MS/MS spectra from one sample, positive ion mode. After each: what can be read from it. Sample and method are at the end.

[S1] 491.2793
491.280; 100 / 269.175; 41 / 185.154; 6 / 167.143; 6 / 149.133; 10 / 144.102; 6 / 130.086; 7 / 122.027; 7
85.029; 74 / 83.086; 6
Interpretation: Best ion formula, uncertain: C23H43N2O7S+. Retention 7.2 min.
Peak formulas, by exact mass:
- 83.086 C6H11+
- 85.029 C4H5O2+
- 122.027 C3H8NO2S+
- 130.086 C6H12NO2+
- 144.102 C7H14NO2+
- 149.133 C11H17+
- 167.143 C11H19O+
- 185.154 C11H21O2+
- 269.175 C15H25O4+
- 491.280 precursor

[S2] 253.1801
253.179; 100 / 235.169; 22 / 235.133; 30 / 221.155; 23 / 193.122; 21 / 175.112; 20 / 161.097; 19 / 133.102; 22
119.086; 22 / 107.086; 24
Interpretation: Neutral losses: H2O to 235.169, CH4O to 221.155. Fragments with one fitting formula: 133.102 C10H13+, 119.086 C9H11+, 107.086 C8H11+. Retention 7.2 min.

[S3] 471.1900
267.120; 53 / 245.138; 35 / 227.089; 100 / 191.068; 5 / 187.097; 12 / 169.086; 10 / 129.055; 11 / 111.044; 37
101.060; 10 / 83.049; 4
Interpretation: Fragments with one fitting formula: 129.055 C6H9O3+, 111.044 C6H7O2+, 101.060 C5H9O2+. Ranked ion formulas (unconfirmed): C26H28N2NaO5+ 0.22. Retention 7.2 min.

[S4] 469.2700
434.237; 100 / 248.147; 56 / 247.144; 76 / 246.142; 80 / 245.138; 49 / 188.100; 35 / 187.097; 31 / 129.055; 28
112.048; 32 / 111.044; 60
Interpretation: Fragments with one fitting formula: 129.055 C6H9O3+, 111.044 C6H7O2+. Retention 7.2 min.

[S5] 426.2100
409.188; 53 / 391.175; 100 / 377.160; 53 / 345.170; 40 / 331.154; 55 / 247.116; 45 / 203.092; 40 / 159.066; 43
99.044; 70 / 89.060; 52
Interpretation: Fragments with one fitting formula: 159.066 C7H11O4+, 99.044 C5H7O2+, 89.060 C4H9O2+. Often a marker: 89.060 (polyethylene glycol unit); isomers are possible. Ranked ion formulas (unconfirmed): C19H33NNaO8+ 0.09. Retention 7.3 min.

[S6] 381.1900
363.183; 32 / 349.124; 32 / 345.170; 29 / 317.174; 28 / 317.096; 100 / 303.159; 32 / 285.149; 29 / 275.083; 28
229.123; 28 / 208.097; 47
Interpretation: Best ion formula, uncertain: C20H29O7+. A better scan would help confirm this. Retention 7.3 min.
Peak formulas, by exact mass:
- 229.123 C15H17O2+
- 285.149 C18H21O3+ loss of C2H8O4
- 303.159 C18H23O4+ loss of C2H6O3
- 345.170 C20H25O5+ loss of 2 H2O

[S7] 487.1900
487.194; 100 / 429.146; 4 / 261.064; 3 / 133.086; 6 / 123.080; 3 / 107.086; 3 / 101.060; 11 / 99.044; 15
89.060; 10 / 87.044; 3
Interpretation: Fragments with one fitting formula: 133.086 C6H13O3+, 123.080 C8H11O+, 107.086 C8H11+, 101.060 C5H9O2+, 99.044 C5H7O2+, 89.060 C4H9O2+, 87.044 C4H7O2+. Often a marker: 133.086 (polyethylene glycol unit), 89.060 (polyethylene glycol unit); isomers are possible. Ranked ion formulas (unconfirmed): C19H32N2NaO11+ 0.13; C25H31N2O6S+ 0.11. Retention 7.3 min.

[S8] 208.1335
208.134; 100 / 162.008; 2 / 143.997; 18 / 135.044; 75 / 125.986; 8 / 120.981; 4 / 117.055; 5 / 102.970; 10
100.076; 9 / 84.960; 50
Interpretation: Ion formula C12H18NO2+; adduct and structure open. Retention 7.3 min.

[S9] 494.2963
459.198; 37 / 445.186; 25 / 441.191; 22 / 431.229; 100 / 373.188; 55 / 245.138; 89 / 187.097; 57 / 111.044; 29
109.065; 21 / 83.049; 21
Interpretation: C23H44NO10+; most likely C23H40O10 as [M+NH4]+. No structure assigned. Retention 7.3 min.
Peak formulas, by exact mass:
- 83.049 C5H7O+
- 109.065 C7H9O+
- 111.044 C6H7O2+
- 187.097 C9H15O4+
- 245.138 C12H21O5+
- 431.229 C21H35O9+ loss of C2H9NO

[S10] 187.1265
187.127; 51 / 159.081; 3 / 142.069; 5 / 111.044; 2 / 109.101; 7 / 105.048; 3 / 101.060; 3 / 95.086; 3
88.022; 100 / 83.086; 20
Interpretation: Likely 3-cyclohexyl-1,1-dimethylthiourea, CN(C)C(=S)NC1CCCCC1 (C9H18N2S, [M+H]+). Retention 7.3 min.
Peak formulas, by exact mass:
- 83.086 C6H11+ from *C1CCCCC1
- 88.022 C3H6NS+ loss of C6H13N
- 109.101 C8H13+ loss of CH6N2S
- 142.069 C7H12NS+ loss of C2H7N
- 187.127 precursor
Candidates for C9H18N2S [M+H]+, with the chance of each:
- 3-cyclohexyl-1,1-dimethylthiourea, CN(C)C(=S)NC1CCCCC1, p=0.74
- other, p=0.26

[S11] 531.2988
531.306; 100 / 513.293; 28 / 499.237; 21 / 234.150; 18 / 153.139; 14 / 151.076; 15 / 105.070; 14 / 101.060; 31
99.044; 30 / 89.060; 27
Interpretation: Fragments with one fitting formula: 153.139 C9H17N2+, 105.070 C8H9+, 101.060 C5H9O2+, 99.044 C5H7O2+, 89.060 C4H9O2+. Often a marker: 89.060 (polyethylene glycol unit); isomers are possible. Retention 7.4 min.

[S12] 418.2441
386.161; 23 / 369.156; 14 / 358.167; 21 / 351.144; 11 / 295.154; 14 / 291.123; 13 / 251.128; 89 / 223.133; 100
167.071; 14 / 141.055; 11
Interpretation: Best ion formula, uncertain: C20H36NO8+. Another ion of the same compound would help confirm this. Much of the strong signal is not assigned to this ion. Retention 7.4 min.

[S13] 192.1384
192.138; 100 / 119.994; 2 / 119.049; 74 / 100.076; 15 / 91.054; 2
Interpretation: Tentatively DEET, CCN(CC)C(=O)c1cccc(C)c1 (C12H17NO, [M+H]+). Retention 7.4 min.
Peak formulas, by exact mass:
- 100.076 C5H10NO+ loss of C7H8
- 119.049 C8H7O+ loss of C4H11N
- 192.138 precursor
Candidates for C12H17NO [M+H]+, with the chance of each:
- DEET, CCN(CC)C(=O)c1cccc(C)c1, p=0.53
- other, p=0.47

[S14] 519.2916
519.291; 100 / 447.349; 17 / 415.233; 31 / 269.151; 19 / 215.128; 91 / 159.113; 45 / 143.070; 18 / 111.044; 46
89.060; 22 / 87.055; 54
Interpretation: C24H43N2O10+; most likely C24H42N2O10 as [M+H]+. No structure assigned. Retention 7.4 min.
Peak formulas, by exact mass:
- 87.055 C3H7N2O+
- 89.060 C4H9O2+
- 111.044 C6H7O2+
- 143.070 C7H11O3+
- 159.113 C7H15N2O2+
- 215.128 C11H19O4+
- 269.151 C13H21N2O4+
- 415.233 C21H35O8+
- 519.291 precursor

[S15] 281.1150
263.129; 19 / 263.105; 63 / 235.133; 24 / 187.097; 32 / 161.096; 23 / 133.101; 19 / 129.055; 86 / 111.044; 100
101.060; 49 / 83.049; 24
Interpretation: Best ion formula, uncertain: C13H22KO4+. Another ion of the same compound would help confirm this. Retention 7.5 min.
Peak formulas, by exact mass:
- 83.049 C5H7O+
- 101.060 C5H9O2+
- 111.044 C6H7O2+
- 129.055 C6H9O3+
- 133.101 C10H13+
- 161.096 C11H13O+
- 187.097 C9H15O4+ loss of C4H7K
- 263.105 C13H20KO3+ loss of H2O

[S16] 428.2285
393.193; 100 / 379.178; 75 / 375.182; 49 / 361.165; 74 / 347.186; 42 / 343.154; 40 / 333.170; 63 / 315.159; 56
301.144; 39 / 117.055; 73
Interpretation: C21H34NO8+; most likely C21H30O8 as [M+NH4]+. No structure assigned. Retention 7.5 min.
Peak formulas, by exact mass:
- 117.055 C5H9O3+
- 301.144 C18H21O4+
- 315.159 C19H23O4+
- 333.170 C19H25O5+ loss of C2H9NO3
- 343.154 C20H23O5+ loss of CH11NO3
- 347.186 C20H27O5+ loss of CH7NO3
- 361.165 C20H25O6+ loss of CH9NO2
- 375.182 C21H27O6+ loss of 2 H2O + NH3

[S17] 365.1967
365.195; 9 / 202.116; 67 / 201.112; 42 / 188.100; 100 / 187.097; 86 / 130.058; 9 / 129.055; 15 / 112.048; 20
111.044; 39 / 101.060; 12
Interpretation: C20H29O6+; most likely C20H28O6 as [M+H]+. No structure assigned. Retention 7.5 min.
Peak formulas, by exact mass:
- 101.060 C5H9O2+
- 111.044 C6H7O2+
- 129.055 C6H9O3+
- 187.097 C9H15O4+
- 201.112 C10H17O4+
- 365.195 precursor

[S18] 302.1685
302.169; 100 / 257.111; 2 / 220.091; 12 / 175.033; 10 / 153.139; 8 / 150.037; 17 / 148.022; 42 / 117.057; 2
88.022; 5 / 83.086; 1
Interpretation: Ranked ion formulas (unconfirmed): C17H24N3S+ 0.86. Top candidate: [M+H]+ of C17H23N3S. Under C17H24N3S+: fragments: 257.111 C15H17N2S+, 220.091 C11H14N3S+, 175.033 C9H7N2S+, 153.139 C9H17N2+, 150.037 C8H8NS+, 148.022 C8H6NS+, 88.022 C3H6NS+. Retention 7.5 min.

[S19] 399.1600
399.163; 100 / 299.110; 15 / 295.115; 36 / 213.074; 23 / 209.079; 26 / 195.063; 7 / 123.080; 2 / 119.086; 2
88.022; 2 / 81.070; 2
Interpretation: Fragments with one fitting formula: 119.086 C9H11+. Retention 7.5 min.

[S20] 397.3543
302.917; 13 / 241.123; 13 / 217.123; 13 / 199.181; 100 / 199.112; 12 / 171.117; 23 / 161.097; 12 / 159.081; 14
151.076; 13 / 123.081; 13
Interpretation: Best ion formula, uncertain: C22H45N4O2+. Another ion of the same compound would help confirm this. Retention 7.5 min.
Peak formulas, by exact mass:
- 123.081 C8H11O+
- 151.076 C9H11O2+
- 159.081 C11H11O+
- 161.097 C11H13O+
- 171.117 C13H15+
- 199.112 C14H15O+
- 199.181 C11H23N2O+
- 217.123 C14H17O2+

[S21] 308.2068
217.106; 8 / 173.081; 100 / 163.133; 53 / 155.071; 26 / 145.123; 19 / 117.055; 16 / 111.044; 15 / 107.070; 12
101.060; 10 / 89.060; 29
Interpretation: Ion formula C14H30NO6+; adduct and structure open. Retention 7.5 min.
Peak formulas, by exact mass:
- 89.060 C4H9O2+
- 101.060 C5H9O2+
- 107.070 C4H11O3+
- 111.044 C6H7O2+
- 117.055 C5H9O3+
- 145.123 C8H17O2+
- 155.071 C8H11O3+
- 163.133 C8H19O3+

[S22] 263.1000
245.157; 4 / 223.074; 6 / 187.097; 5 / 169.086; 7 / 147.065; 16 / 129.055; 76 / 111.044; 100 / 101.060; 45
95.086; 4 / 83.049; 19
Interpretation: Fragments with one fitting formula: 147.065 C6H11O4+, 129.055 C6H9O3+, 111.044 C6H7O2+, 101.060 C5H9O2+, 83.049 C5H7O+. Retention 7.6 min.

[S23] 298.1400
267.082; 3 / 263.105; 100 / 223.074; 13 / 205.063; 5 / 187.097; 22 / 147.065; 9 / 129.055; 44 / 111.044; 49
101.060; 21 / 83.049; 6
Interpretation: Fragments with one fitting formula: 147.065 C6H11O4+, 129.055 C6H9O3+, 111.044 C6H7O2+, 101.060 C5H9O2+, 83.049 C5H7O+. Retention 7.6 min.

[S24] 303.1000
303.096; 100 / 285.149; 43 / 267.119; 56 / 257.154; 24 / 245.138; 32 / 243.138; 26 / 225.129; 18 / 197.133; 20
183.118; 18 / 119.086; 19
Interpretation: Fragments with one fitting formula: 119.086 C9H11+. Retention 7.6 min.

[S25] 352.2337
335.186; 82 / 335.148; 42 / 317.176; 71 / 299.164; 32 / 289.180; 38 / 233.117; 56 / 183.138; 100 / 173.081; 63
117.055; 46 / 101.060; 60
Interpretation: [M+NH4]+ of C16H30O7; a weak lead is O=C(O)CCCCCCCCC(=O)OCCOCCOCCO or something close to it. A better scan would help confirm this. Retention 7.6 min.
Peak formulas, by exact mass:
- 101.060 C5H9O2+
- 117.055 C5H9O3+
- 173.081 C8H13O4+
- 183.138 C11H19O2+
Candidates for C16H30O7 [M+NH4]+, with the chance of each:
- O=C(O)CCCCCCCCC(=O)OCCOCCOCCO, p=0.22
- COCCOC(=O)CCCCCCCC(=O)OCCOCCO (in silico), p=0.04
- other, p=0.74

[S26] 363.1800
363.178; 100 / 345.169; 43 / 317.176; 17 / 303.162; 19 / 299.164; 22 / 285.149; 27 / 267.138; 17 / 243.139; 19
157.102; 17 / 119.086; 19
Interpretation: Neutral losses: H2O to 345.169, CH2O2 + H2O to 299.164. Fragments with one fitting formula: 157.102 C12H13+, 119.086 C9H11+. Retention 7.6 min.

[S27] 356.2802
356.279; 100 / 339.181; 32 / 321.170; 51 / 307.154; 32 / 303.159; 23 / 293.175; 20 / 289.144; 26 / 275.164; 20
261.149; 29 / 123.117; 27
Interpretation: Ion formula C20H38NO4+; adduct and structure open. A better scan would help confirm this. Much of the strong signal is not assigned to this ion. Retention 7.6 min.

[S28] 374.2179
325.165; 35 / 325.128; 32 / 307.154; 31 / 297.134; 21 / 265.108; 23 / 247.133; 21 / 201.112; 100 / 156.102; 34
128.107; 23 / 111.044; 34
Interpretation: Best ion formula, uncertain: C18H32NO7+. Retention 7.6 min.
Peak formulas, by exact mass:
- 111.044 C6H7O2+
- 156.102 C8H14NO2+
- 201.112 C10H17O4+
- 247.133 C15H19O3+
- 297.134 C15H21O6+ loss of C3H11NO
- 307.154 C17H23O5+ loss of CH9NO2
- 325.165 C17H25O6+ loss of CH7NO

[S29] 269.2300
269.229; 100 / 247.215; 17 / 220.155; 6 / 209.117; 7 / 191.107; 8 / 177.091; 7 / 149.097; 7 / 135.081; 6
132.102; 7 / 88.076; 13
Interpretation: Fragments with one fitting formula: 88.076 C4H10NO+. Retention 7.7 min.

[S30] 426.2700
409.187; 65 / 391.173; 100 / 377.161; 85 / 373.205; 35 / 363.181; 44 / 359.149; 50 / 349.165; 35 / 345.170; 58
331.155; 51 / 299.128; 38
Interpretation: No annotation. Retention 7.7 min.

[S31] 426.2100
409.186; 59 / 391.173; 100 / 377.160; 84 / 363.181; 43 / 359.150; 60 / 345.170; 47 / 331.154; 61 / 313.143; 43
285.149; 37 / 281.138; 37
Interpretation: Neutral losses: H2O + NH3 to 391.173. Retention 7.7 min.

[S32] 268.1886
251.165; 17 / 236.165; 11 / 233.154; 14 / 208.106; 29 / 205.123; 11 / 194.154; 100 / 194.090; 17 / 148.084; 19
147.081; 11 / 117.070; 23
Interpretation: Unassigned. Retention 7.7 min.

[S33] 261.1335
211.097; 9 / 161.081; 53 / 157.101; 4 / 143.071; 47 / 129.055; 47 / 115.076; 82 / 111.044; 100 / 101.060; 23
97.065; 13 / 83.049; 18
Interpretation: C12H21O6+; most likely C12H20O6 as [M+H]+. No structure assigned. Retention 7.7 min.
Peak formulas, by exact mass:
- 83.049 C5H7O+
- 97.065 C6H9O+
- 101.060 C5H9O2+
- 111.044 C6H7O2+
- 115.076 C6H11O2+
- 129.055 C6H9O3+
- 143.071 C7H11O3+
- 161.081 C7H13O4+
- 211.097 C11H15O4+ loss of CH6O2

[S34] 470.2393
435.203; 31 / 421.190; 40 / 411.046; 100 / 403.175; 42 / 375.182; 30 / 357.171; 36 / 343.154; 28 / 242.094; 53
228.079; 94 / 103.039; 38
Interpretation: Best ion formula, uncertain: C23H36NO9+. Retention 7.7 min.
Peak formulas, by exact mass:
- 103.039 C4H7O3+
- 228.079 C14H12O3+•
- 242.094 C15H14O3+•
- 343.154 C20H23O5+
- 357.171 C21H25O5+
- 375.182 C21H27O6+ loss of C2H9NO3
- 403.175 C22H27O7+ loss of CH9NO2
- 435.203 C23H31O8+ loss of H2O + NH3

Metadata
Source given for the study: environmental samples
Mass spectrometer: Q Exactive
Study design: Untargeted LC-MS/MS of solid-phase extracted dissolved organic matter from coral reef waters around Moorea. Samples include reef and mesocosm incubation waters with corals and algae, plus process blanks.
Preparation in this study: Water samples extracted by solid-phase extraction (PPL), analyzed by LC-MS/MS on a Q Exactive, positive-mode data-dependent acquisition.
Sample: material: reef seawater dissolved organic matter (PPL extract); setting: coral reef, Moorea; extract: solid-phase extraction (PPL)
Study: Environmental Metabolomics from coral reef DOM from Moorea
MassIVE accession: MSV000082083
